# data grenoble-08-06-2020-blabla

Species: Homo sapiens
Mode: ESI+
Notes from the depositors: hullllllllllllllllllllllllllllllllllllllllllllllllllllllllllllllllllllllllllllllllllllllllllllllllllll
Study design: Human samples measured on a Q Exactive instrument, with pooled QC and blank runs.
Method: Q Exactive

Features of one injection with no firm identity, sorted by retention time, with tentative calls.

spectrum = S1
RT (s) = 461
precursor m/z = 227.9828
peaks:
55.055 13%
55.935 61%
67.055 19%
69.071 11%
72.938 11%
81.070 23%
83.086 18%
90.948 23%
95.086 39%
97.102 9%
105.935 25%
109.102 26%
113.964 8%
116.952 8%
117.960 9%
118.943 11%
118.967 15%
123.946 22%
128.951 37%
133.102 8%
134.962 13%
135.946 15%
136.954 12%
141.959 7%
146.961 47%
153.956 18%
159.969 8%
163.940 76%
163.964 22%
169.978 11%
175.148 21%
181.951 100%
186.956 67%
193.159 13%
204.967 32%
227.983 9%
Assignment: Likely inorganic or metal-containing ion. Estimated probability 0.80.

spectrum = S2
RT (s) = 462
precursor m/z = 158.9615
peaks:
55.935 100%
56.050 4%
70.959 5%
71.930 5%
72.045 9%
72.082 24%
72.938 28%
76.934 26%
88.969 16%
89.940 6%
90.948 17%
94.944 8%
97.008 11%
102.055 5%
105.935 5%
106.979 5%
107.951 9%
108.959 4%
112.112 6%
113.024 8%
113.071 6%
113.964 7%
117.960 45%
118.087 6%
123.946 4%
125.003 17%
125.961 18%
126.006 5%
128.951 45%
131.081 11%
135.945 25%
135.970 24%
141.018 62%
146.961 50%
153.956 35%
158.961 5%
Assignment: Likely iron adduct ion: FeC3H5NO3+. Estimated probability 0.97.

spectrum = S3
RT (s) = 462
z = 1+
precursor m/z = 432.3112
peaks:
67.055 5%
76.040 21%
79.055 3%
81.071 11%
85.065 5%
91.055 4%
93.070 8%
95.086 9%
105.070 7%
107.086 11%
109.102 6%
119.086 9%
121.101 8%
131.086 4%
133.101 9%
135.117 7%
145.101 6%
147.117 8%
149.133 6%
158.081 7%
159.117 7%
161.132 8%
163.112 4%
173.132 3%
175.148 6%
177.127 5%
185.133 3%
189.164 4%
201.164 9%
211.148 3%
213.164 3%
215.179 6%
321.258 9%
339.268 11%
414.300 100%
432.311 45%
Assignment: Composition C26H42NO4+; not identified further.

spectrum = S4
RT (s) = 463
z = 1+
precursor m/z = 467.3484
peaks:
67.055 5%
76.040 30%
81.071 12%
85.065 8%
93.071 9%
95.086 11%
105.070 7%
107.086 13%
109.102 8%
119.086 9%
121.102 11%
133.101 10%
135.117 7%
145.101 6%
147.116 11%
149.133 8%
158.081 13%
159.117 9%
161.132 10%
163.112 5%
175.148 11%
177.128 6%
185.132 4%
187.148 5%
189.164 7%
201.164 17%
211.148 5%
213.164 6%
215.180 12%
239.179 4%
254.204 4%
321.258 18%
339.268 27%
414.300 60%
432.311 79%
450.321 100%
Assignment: Composition C26H47N2O5+; not identified further.

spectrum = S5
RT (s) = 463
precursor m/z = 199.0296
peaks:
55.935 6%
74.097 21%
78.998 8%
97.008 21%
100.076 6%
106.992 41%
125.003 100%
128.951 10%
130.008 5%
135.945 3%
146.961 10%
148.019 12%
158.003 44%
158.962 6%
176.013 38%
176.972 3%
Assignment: Formula: undetermined. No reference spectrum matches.

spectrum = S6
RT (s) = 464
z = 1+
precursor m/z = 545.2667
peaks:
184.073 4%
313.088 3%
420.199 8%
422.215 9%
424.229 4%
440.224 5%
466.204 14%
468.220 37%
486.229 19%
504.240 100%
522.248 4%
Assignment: Candidate ion formulas, none certain: C20H41N4O13+ (score 0.12, explains 73%). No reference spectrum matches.

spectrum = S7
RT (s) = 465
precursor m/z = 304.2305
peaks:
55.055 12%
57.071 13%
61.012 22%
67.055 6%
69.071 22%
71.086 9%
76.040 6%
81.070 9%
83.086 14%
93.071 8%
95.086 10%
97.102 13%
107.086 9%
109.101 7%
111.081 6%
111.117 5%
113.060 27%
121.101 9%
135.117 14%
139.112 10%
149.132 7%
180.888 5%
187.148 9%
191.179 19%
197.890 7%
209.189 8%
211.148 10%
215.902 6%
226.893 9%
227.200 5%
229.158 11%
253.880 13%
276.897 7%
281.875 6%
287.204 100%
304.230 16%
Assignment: Composition C16H34NO2S+; not identified further. Estimated probability 0.92.
Peak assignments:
304.230: C16H34NO2S+ precursor
191.179: C14H23+
149.132: C11H17+
139.112: C9H15O+
135.117: C10H15+
121.101: C9H13+
113.060: C6H9O2+
111.117: C8H15+
111.081: C7H11O+
109.101: C8H13+
107.086: C8H11+
97.102: C7H13+
95.086: C7H11+
93.071: C7H9+
83.086: C6H11+
81.070: C6H9+
76.040: C2H6NO2+
71.086: C5H11+
69.071: C5H9+
67.055: C5H7+
61.012: C2H5S+
57.071: C4H9+
55.055: C4H7+

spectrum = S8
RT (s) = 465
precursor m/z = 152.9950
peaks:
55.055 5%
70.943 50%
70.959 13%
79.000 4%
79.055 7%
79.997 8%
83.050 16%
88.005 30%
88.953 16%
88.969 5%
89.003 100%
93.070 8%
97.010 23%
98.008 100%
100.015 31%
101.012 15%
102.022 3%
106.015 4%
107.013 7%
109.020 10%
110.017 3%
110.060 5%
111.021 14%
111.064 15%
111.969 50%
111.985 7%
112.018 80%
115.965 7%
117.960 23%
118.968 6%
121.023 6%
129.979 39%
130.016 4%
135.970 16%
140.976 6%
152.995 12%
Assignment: Precursor loses NH3 to 135.970. Formula: undetermined. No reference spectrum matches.

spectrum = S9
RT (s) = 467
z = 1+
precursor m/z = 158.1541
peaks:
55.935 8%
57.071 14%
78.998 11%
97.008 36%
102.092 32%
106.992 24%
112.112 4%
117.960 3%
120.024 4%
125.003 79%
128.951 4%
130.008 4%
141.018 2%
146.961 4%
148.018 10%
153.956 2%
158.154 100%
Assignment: Best ion formula, uncertain: C9H20NO+.

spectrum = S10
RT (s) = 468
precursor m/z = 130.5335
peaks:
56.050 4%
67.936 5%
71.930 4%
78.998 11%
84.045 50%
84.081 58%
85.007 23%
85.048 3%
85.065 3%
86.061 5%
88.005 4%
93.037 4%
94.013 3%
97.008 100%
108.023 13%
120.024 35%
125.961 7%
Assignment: Formula: undetermined. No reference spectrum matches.

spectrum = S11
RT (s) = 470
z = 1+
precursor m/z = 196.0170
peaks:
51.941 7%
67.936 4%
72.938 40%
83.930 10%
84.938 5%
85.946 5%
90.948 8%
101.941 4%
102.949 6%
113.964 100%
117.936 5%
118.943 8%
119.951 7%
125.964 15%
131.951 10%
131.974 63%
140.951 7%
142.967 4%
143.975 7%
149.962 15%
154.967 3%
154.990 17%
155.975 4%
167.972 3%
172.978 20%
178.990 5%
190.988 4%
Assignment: Likely inorganic or metal-containing ion. Estimated probability 0.80.

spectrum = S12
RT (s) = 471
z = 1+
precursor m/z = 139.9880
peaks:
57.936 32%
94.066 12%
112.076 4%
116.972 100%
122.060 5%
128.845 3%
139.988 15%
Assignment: Likely inorganic or metal-containing ion. Estimated probability 0.80.

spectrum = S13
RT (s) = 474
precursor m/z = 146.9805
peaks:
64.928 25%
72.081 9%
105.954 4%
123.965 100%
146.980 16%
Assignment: Likely inorganic or metal-containing ion. A better scan would help confirm this. Estimated probability 0.78.

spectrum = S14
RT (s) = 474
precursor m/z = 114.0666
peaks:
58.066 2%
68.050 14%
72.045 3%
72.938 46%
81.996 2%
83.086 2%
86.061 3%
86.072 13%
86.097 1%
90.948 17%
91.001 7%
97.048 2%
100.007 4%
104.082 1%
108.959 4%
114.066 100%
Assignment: Best ion formula, uncertain: C4H8N3O+. A better scan would help confirm this.

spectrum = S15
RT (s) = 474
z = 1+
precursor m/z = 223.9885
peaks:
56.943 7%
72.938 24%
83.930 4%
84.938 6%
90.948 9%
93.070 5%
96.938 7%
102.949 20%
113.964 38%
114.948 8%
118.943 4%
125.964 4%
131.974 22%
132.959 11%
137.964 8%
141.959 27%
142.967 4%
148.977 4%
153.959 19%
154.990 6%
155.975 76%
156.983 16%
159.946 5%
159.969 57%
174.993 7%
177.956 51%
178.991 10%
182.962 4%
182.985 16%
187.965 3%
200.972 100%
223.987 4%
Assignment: Likely inorganic or metal-containing ion. Estimated probability 0.80.

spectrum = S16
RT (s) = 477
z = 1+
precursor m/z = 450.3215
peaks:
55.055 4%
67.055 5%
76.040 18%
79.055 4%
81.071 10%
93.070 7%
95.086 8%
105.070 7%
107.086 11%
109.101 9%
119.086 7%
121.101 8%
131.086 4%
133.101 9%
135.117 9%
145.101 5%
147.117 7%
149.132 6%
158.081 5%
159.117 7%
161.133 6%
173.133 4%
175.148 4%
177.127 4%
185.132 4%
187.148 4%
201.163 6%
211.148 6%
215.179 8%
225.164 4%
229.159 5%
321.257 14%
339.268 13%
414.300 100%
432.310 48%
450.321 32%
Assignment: [M+H]+ of C26H43NO5; best candidate, uncertain: glycodeoxycholic acid, CC(CCC(=O)NCC(=O)O)C1CCC2C3CCC4CC(O)CCC4(C)C3CC(O)C12C.
